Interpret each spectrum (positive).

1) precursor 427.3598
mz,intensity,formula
95.0877,71,
109.1013,83,C8H13+
121.1022,71,C9H13+
123.0430,157,C7H7O2+
123.0804,126,C8H11O+
137.0972,69,C9H13O+
149.0971,101,C10H13O+
163.1125,87,C11H15O+
165.0919,999,C10H13O2+
166.0952,152,
175.1144,60,
177.0911,174,C11H13O2+
181.0854,97,
191.1076,119,C12H15O2+
195.1001,78,
203.1092,97,
205.1249,102,
209.0804,110,
223.0965,72,
237.1120,73,
255.1221,87,
295.1523,70,
Call: C29H47O2+; most likely C29H46O2 as [M+H]+. No structure assigned. RT 8.7 min.
Chance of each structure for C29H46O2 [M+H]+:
CC(C)=CCCC(C)CCCC(C)=CCCC1(C)CCc2c(C)c(O)c(C)c(C)c2O1 (in silico) (11%)
CC(C)=CCCC(C)=CCCC(C)=CCCC(C)CCc1c(C)c(O)c(C)c(C)c1O (7%)
C=CC(C(C)CCC=C(C)CCCC(C)C)C1(C)CCc2c(C)c(O)c(C)c(C)c2O1 (4%)
none of these (78%)

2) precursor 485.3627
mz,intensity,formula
121.0635,146,C8H9O+
121.1016,99,C9H13+
123.0431,303,C7H7O2+
123.0819,174,C8H11O+
137.0581,188,
137.0974,90,C9H13O+
139.0768,112,C8H11O2+
165.0544,90,C9H9O3+
165.0907,91,C10H13O2+
179.0701,154,C10H11O3+
181.0847,249,C10H13O3+
195.1006,122,C11H15O3+
197.0777,145,
209.0797,355,C11H13O4+
210.0845,110,
223.0941,140,
237.1119,165,C13H17O4+
239.0900,115,
255.1242,127,
283.1184,84,
295.1528,145,
485.3637,999,C31H49O4+ (precursor)
Call: Tentative composition C31H49O4+. RT 8.7 min.
Chance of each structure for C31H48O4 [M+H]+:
Testosterone ketolaurate, CCCCCCCCCC(=O)CC(=O)OC1CCC2C3CCC4=CC(=O)CCC4(C)C3CCC12C (30%)
CCCC(C)=CCCC(C)=CCCC(C)=CCCC(C)=CCc1c(C)c(O)c(OC)c(OC)c1O (12%)
COc1c(C)c(CC=C(C)CCC=C(C)CCC=C(C)CCC=C(C)C)c(OC)c(OC)c1OC (8%)
none of these (50%)

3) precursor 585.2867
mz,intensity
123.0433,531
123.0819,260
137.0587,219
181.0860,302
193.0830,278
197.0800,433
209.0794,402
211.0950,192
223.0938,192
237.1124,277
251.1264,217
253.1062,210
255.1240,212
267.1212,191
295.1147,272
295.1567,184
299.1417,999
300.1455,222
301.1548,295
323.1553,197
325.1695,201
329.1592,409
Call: By mass alone: 123.0819 C8H11O+. No confident formula. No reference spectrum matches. RT 9.3 min.

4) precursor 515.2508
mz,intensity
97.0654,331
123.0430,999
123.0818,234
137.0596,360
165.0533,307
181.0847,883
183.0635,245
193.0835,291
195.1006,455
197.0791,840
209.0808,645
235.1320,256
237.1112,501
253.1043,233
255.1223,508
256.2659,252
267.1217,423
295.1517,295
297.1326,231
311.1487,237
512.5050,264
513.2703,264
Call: By mass alone: 123.0818 C8H11O+. Candidate ion formulas, none certain: C25H39O11+ (score 0.19, explains 84%). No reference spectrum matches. RT 9.5 min.

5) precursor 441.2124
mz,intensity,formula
109.1027,205,
123.0424,999,C5H8NaO2+
123.0817,383,C8H11O+
137.0578,236,C6H10NaO2+
153.0551,197,C8H9O3+
177.0925,227,C11H13O2+
179.0695,207,C10H11O3+
179.1060,219,C11H15O2+
181.0856,316,C10H13O3+
183.0641,268,
193.0851,303,
195.1024,194,C11H15O3+
197.0795,241,
209.0789,298,C9H14NaO4+
223.0969,169,C12H15O4+
237.1122,445,C13H17O4+
251.0921,167,
251.1282,353,C14H19O4+
255.1247,322,C13H19O5+
267.1238,189,C14H19O5+
295.1550,154,C16H23O5+
439.2322,308,
Call: C20H34NaO9+; most likely C20H34O9 as [M+Na]+. No structure assigned. This scan alone may not settle the call. RT 9.6 min.

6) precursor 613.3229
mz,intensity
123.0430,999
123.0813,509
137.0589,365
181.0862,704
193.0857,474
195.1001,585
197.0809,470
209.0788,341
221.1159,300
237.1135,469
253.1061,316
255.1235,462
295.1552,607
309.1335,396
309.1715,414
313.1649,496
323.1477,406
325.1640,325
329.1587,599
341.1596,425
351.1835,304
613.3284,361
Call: Candidate ion formulas, none certain: C31H49O12+ (score 0.31, explains 92%). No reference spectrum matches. RT 9.6 min.

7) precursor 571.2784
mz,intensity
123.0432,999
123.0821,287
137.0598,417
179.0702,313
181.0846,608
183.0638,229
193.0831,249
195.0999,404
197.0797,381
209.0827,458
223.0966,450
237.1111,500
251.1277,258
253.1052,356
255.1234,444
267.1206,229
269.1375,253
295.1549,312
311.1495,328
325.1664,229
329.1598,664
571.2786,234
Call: No confident formula. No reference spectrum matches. RT 9.7 min.

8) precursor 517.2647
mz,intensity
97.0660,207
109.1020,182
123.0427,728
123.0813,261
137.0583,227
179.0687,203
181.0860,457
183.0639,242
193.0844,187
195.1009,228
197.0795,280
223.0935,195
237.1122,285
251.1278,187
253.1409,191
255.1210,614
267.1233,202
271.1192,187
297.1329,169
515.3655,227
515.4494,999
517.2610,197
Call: By mass alone: 109.1020 C8H13+, 97.0660 C6H9O+. No confident formula. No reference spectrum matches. RT 9.8 min.

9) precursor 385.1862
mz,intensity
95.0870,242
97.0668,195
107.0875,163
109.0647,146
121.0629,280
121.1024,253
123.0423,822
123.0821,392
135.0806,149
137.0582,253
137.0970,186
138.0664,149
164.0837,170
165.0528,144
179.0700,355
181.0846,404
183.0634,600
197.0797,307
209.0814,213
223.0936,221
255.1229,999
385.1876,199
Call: By mass alone: 137.0970 C9H13O+, 121.1024 C9H13+. No confident formula. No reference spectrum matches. RT 9.9 min.

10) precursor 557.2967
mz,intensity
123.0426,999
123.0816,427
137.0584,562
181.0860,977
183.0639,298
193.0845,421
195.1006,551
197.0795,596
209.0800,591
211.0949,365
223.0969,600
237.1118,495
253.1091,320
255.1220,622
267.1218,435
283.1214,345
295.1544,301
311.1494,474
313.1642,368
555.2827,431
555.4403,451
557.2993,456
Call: By mass alone: 123.0816 C8H11O+. Candidate ion formulas, none certain: C28H45O11+ (score 0.26, explains 91%). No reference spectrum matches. RT 9.9 min.

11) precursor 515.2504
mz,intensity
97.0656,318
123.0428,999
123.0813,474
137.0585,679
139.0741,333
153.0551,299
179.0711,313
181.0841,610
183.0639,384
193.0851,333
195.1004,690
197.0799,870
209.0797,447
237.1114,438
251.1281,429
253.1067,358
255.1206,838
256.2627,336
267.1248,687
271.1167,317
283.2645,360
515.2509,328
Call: By mass alone: 123.0813 C8H11O+. No confident formula. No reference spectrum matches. RT 10.0 min.

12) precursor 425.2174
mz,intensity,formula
95.0496,277,C6H7O+
95.0866,286,C7H11+
109.1018,499,C8H13+
123.0426,999,C5H8NaO2+
123.0816,480,C8H11O+
137.0597,428,C8H9O2+
163.0736,283,C8H12NaO2+
177.0892,287,C9H14NaO2+
179.0682,310,C8H12NaO3+
179.1066,354,C11H15O2+
181.0857,545,C10H13O3+
183.0643,273,
193.0824,399,C9H14NaO3+
195.1023,319,C11H15O3+
221.1175,288,C13H17O3+
223.0949,300,
237.1130,780,C13H17O4+
293.1377,351,C14H22NaO5+
295.1531,478,
423.1996,473,
423.2361,326,
425.2169,399,C20H34NaO8+ (precursor)
Call: C20H34NaO8+; most likely C20H34O8 as [M+Na]+. No structure assigned. RT 10.0 min.

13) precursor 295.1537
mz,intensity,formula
91.0553,151,C7H7+
93.0707,170,C7H9+
109.1014,271,C8H13+
119.0859,133,C9H11+
121.1035,180,
123.0433,299,C7H7O2+
123.0807,541,C8H11O+
123.1200,141,
125.0989,141,
133.1040,142,
137.0970,450,C9H13O+
139.0787,174,
159.1198,182,
163.0747,187,
179.0695,882,C8H12NaO3+
181.0867,180,C10H13O3+
221.1166,164,
235.1317,160,
237.1123,999,
293.1376,236,
293.1762,131,
295.1540,427,C14H24NaO5+ (precursor)
Call: Tentative composition C14H24NaO5+. This scan alone may not settle the call. RT 10.1 min.

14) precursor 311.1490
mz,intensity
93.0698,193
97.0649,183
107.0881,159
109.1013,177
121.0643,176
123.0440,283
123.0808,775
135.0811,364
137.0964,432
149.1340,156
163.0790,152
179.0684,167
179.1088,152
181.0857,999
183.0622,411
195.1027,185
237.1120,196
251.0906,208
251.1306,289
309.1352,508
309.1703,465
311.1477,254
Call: By mass alone: 109.1013 C8H13+, 93.0698 C7H9+. No confident formula. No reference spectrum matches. RT 10.1 min.

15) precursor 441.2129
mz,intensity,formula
109.1021,603,C8H13+
123.0428,999,
123.0825,412,
124.0873,341,
137.0571,463,C6H10NaO2+
177.0898,351,
179.0689,320,
181.0850,371,
183.0643,298,
195.1014,596,C11H15O3+
197.0793,388,
209.0802,553,
223.0963,293,C12H15O4+
235.1345,304,C14H19O3+
237.1131,655,C13H17O4+
237.1463,306,C12H22NaO3+
251.1279,348,C14H19O4+
255.1226,526,
267.1208,281,
295.1557,340,C16H23O5+
311.1472,359,
439.2337,380,
Call: C20H34NaO9+; most likely C20H34O9 as [M+Na]+. No structure assigned. This scan alone may not settle the call. RT 10.1 min.

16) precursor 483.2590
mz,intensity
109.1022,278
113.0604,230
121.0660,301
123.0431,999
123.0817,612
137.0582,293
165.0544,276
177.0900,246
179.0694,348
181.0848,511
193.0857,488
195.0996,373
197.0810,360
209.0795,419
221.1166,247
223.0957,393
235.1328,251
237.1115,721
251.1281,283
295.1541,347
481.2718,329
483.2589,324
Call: By mass alone: 123.0817 C8H11O+, 109.1022 C8H13+. No confident formula. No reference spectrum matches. RT 10.1 min.

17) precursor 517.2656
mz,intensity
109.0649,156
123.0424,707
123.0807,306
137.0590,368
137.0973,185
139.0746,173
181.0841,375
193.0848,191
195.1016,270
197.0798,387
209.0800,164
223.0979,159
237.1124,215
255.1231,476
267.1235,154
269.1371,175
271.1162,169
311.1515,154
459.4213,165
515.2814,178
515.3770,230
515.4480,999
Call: By mass alone: 137.0973 C9H13O+. No confident formula. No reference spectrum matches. RT 10.2 min.

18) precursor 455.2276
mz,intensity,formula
109.1023,297,C8H13+
121.0639,297,C8H9O+
123.0432,999,C7H7O2+
123.0818,535,C8H11O+
137.0583,619,
139.0755,282,C8H11O2+
179.0693,273,
179.1065,303,C11H15O2+
181.0863,541,C10H13O3+
183.0651,288,C9H11O4+
193.0858,332,C11H13O3+
195.1003,321,
197.0801,472,
209.0804,646,C11H13O4+
211.0960,284,
237.1118,443,
251.1257,358,
255.1225,282,
267.1219,670,
325.1645,284,
453.2143,284,
455.2293,311,C21H36NaO9+ (precursor)
Call: C21H36NaO9+; most likely C21H36O9 as [M+Na]+. No structure assigned. RT 10.2 min.

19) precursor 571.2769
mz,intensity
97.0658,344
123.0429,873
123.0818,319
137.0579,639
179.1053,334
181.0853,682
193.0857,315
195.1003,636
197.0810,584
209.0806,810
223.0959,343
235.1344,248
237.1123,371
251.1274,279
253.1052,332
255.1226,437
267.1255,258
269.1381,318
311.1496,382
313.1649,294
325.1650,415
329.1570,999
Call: By mass alone: 123.0818 C8H11O+, 97.0658 C6H9O+. Candidate ion formulas, none certain: C28H43O12+ (score 0.34, explains 94%). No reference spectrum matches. RT 10.2 min.

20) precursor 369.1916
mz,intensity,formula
95.0857,275,C7H11+
109.1023,394,C8H13+
111.0820,239,
121.0652,228,C8H9O+
123.0425,646,C5H8NaO2+
123.0819,999,
125.0207,208,C4H6NaO3+
137.0592,231,C8H9O2+
137.0981,240,
165.0546,260,C9H9O3+
179.0697,386,C10H11O3+
179.1049,257,C9H16NaO2+
181.0865,403,C10H13O3+
183.0647,465,C9H11O4+
195.1008,239,
197.0797,211,
209.0798,628,C9H14NaO4+
237.1114,706,C11H18NaO4+
251.1248,197,C12H20NaO4+
367.1778,202,
367.2122,260,
369.1949,358,
Call: Tentative composition C17H30NaO7+. Another ion of the same compound would help confirm this. RT 10.2 min.

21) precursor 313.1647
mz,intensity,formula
95.0871,240,
97.0661,167,C6H9O+
101.0606,171,C5H9O2+
109.0659,308,C7H9O+
109.1028,339,
111.0442,175,C6H7O2+
111.0815,269,C7H11O+
113.0614,192,
121.1024,260,C9H13+
123.0438,295,C7H7O2+
123.0814,485,C8H11O+
135.1184,209,
137.0977,272,
145.1023,273,C11H13+
175.1138,272,
181.0845,999,C8H14NaO3+
183.0645,357,
195.0987,190,C9H16NaO3+
223.0956,182,
237.1116,218,
311.1499,232,
313.1626,218,C14H26NaO6+ (precursor)
Call: Tentative composition C14H26NaO6+. This spectrum alone may not be enough to confirm it. RT 10.3 min.

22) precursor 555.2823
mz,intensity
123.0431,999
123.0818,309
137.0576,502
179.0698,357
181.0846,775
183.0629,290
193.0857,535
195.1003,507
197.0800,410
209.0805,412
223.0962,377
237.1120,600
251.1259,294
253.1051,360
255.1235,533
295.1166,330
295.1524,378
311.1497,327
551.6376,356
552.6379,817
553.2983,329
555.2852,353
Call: By mass alone: 123.0818 C8H11O+. No confident formula. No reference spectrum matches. RT 10.3 min.

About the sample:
Organism or sample type: Homo sapiens
Mass spectrometer: maXis
Study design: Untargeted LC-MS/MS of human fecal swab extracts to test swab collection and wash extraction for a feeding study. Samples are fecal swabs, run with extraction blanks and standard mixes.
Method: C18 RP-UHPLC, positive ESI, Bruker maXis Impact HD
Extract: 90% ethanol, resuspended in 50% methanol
Material: feces (swab extract)
Dataset: feeding study
Tags: human, fecal, swab wash test
Accession: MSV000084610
